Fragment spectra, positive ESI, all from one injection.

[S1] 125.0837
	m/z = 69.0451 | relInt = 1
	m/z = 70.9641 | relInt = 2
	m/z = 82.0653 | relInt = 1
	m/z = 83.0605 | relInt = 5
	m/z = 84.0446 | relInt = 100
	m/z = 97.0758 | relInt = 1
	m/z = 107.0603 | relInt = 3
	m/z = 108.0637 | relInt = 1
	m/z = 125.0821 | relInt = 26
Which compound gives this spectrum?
Fragments with one fitting formula: 84.0446 C4H6NO+, 83.0605 C4H7N2+. Commonly read as 84.0446 (glutamate or glutamine fragment), though other structures fit. RT 4.1 min.

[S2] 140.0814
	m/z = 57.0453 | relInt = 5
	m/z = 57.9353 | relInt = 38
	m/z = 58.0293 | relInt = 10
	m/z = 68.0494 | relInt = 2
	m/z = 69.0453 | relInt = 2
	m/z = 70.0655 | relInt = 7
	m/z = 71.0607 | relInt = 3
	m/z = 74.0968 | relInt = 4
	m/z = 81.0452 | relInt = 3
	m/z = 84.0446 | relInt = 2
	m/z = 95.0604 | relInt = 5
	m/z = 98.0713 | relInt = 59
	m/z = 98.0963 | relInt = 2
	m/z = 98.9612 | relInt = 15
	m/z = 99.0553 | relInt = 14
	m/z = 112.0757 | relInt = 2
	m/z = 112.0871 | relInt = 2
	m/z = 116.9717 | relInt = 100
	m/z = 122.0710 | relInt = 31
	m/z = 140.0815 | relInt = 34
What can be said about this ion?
Losses from the precursor: H2O to 122.0710, C2H2O to 98.0713. C6H10N3O+; most likely C6H9N3O as [M+H]+. No structure assigned. RT 4.1 min.

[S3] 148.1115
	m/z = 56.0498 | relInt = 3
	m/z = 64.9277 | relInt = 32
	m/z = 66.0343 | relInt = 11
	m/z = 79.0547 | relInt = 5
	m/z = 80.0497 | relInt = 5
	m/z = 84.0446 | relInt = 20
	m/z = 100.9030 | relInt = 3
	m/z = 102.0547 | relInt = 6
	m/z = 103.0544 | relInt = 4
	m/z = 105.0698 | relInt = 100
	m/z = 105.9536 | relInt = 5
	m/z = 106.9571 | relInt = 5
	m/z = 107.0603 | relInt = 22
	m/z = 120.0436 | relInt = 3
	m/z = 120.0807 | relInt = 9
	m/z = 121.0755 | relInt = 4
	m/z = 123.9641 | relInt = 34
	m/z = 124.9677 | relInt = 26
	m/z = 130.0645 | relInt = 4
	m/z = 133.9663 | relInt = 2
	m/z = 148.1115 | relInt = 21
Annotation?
Composition C10H14N+; not identified further. RT 4.2 min.

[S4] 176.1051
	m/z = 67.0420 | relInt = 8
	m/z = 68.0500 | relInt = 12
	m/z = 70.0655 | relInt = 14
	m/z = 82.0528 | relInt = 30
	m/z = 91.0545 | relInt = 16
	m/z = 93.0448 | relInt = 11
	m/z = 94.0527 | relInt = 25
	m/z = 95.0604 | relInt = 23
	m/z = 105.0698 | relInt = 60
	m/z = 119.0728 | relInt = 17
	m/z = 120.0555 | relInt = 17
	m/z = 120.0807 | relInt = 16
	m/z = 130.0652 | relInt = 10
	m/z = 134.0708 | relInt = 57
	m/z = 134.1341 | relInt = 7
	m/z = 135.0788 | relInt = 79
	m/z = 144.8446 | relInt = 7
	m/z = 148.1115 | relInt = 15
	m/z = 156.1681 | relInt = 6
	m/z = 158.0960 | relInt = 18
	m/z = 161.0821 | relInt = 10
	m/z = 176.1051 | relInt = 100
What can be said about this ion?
Losses from the precursor: H2O to 158.0960, CO to 148.1115. Fragments with one fitting formula: 158.0960 C11H12N+, 134.0708 C7H8N3+, 105.0698 C8H9+. RT 4.2 min.

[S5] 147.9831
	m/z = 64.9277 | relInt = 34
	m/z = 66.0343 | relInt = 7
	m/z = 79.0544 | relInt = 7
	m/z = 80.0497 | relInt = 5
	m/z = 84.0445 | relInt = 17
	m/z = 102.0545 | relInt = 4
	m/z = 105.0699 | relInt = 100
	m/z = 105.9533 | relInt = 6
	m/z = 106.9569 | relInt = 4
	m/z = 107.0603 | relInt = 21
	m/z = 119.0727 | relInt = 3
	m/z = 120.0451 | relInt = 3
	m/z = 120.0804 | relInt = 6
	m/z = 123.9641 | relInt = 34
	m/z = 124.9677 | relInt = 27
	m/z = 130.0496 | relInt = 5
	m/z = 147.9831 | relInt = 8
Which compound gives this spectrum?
Likely inorganic or metal-containing ion. (p = 0.80). RT 4.2 min.

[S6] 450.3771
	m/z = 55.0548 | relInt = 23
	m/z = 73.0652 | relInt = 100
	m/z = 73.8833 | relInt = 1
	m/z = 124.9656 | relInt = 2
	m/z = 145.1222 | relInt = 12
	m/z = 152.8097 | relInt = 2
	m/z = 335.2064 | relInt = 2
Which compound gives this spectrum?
C24H52NO6+; most likely C24H48O6 as [M+NH4]+. No structure assigned. (p = 0.83). RT 4.2 min.
Structure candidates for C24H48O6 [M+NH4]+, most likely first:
- 1,6,11,16,21,26-hexaoxacyclotriacontane, C1CCOCCCCOCCCCOCCCCOCCCCOCCCCOC1 (48%)
- none of these (52%)

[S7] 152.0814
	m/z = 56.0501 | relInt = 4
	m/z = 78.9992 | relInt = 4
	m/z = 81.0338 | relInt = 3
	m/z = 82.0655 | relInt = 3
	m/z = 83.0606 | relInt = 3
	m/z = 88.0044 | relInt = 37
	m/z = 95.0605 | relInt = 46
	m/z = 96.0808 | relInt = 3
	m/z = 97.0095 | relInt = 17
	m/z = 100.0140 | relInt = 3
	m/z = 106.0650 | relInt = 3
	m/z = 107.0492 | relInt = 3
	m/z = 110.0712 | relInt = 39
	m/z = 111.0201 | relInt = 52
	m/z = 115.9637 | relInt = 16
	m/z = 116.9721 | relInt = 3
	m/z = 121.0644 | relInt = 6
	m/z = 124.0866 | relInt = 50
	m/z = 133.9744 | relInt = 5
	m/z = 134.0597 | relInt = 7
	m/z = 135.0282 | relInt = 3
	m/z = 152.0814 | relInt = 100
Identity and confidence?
Losses from the precursor: CO to 124.0866, C2H2O to 110.0712. Ion formula probably C7H10N3O+. RT 4.2 min.

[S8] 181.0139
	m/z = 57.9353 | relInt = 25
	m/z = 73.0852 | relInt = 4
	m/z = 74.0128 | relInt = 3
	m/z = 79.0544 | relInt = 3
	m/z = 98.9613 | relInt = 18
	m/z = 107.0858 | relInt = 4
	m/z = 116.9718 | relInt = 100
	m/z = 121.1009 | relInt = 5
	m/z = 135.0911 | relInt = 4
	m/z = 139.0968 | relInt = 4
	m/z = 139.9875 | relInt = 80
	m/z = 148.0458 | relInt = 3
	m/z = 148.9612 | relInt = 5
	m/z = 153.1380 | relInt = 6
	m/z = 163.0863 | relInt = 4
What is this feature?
Likely inorganic or metal-containing ion. (p = 0.80). RT 4.2 min.

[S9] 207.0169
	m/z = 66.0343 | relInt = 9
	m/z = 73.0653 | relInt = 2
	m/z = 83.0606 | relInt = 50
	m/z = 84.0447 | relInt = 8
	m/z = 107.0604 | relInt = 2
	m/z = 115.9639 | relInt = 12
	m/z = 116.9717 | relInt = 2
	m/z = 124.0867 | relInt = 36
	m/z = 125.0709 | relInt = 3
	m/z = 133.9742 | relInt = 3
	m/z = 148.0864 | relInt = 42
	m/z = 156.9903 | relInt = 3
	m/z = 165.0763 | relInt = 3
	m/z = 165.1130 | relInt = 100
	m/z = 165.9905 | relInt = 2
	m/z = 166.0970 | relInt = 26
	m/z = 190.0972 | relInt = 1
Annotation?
Fragments with one fitting formula: 84.0447 C4H6NO+, 83.0606 C4H7N2+, 66.0343 C4H4N+. RT 4.3 min.

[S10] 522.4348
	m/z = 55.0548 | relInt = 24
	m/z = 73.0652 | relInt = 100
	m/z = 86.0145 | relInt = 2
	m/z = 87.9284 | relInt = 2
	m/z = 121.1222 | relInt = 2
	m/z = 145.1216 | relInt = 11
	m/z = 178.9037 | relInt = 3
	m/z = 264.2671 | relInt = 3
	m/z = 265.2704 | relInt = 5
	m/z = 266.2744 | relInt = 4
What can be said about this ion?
Fragments with one fitting formula: 73.0652 C4H9O+, 55.0548 C4H7+. Candidate ion formulas, none certain: C28H60NO7+ 0.65. RT 4.3 min.

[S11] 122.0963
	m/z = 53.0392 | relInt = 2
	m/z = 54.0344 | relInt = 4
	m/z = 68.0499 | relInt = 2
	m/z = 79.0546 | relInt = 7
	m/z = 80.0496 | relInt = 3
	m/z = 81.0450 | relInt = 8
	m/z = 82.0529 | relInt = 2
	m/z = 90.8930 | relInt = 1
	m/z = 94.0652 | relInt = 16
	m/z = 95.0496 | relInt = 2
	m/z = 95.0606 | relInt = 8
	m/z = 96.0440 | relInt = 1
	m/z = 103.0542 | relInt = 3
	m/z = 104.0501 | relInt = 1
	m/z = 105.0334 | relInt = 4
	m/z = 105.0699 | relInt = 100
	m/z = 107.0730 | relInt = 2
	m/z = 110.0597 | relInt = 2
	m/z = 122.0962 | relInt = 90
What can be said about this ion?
Losses from the precursor: NH3 to 105.0699, C2H4 to 94.0652. Tentatively Phenethylamine, NCCc1ccccc1 or a related isomer (C8H11N, [M+H]+). (p = 0.62). RT 4.3 min.
Structure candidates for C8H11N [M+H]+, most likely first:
- Phenethylamine, NCCc1ccccc1 (44%)
- none of these (56%)

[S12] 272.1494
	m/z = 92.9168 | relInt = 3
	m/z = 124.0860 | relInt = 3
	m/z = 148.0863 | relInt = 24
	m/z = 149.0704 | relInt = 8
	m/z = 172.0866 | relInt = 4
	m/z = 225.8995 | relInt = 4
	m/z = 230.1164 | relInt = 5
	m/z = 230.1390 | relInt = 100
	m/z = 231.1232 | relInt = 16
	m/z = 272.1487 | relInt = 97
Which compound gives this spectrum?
Losses from the precursor: C2H2O to 230.1390. Fragments with one fitting formula: 148.0863 C8H10N3+. Candidate ion formulas, none certain: C14H18N5O+ 0.90; C13H22NO5+ 0.08. Top candidate: [M+H]+ of C14H17N5O. RT 4.3 min.

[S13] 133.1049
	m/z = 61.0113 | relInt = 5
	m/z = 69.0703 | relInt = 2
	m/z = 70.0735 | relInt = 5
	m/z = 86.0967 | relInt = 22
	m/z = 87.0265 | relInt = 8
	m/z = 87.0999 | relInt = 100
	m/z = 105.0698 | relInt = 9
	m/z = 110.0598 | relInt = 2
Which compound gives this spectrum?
Losses from the precursor: CH2O2 to 87.0999. RT 4.3 min.

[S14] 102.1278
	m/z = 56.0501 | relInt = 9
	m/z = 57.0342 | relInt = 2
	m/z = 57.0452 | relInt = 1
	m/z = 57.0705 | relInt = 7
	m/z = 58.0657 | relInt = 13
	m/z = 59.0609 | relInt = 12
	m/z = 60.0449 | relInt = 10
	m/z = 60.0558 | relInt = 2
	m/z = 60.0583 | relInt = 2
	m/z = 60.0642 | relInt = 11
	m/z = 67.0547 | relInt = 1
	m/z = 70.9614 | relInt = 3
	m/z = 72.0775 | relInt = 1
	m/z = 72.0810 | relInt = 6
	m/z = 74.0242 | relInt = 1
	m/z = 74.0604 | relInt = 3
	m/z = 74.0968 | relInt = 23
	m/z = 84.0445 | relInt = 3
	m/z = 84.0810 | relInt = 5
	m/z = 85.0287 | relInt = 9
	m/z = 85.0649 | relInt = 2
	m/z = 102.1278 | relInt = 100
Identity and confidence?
Losses from the precursor: C2H4 to 74.0968, C2H7N to 57.0705. Fragments with one fitting formula: 74.0968 C4H12N+, 58.0657 C3H8N+, 57.0705 C4H9+. RT 4.3 min.

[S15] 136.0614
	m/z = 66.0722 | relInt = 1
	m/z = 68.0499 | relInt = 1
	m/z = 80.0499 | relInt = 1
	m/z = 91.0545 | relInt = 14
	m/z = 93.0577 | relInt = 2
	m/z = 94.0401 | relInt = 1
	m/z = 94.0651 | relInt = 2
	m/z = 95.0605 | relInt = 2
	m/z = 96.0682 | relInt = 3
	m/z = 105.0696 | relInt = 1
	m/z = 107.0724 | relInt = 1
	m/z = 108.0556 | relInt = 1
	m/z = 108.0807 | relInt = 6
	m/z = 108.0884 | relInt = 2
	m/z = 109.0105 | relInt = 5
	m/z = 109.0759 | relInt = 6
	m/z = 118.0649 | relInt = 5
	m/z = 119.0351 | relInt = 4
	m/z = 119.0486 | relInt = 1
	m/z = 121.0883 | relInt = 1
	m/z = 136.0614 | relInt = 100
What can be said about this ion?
Losses from the precursor: NH3 to 119.0351. Ion formula probably C5H6N5+. This spectrum alone may not be enough to confirm it. RT 4.3 min.

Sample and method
Acquired on: Q Exactive Plus
Preparation in this study: Standard at 10 uM in 100% LC-MS-grade methanol, run on a C8 column, Q Exactive Plus.
Study design: A single octadecenamide standard was run for annotating compounds in a related mouse microbiome and diet dataset. There is no experimental comparison.
Sample: method: C8 column, Q Exactive Plus; run type: standard; dose: 10 uM; extract: 100% LC-MS-grade methanol; material: octadecenamide
Dataset: Wildling Project Octadecenamide Standard
Accession: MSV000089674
